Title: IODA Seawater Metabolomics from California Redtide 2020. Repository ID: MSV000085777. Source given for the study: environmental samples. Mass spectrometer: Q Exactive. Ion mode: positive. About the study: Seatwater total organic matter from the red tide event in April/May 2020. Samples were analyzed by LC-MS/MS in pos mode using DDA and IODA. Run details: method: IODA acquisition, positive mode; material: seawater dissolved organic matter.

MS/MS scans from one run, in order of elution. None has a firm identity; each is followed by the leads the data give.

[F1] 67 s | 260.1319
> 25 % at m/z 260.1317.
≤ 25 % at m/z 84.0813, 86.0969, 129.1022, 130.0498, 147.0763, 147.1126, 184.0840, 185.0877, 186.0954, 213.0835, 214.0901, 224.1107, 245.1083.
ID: Composition C11H19N2O5+; not identified further. What was isolated is the M+1 isotope of that ion.

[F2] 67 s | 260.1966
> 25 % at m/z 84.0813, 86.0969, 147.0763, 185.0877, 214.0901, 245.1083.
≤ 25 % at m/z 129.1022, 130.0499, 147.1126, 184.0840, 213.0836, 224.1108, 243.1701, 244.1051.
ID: Likely formula C12H25N3O3 ([M+H]+, ion C12H26N3O3+).

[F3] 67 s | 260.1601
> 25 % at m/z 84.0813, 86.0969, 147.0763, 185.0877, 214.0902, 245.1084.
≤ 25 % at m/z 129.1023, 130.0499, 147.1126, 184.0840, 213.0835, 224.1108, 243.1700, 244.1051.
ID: Composition C11H22N3O4+; not identified further. This scan alone may not settle the call.
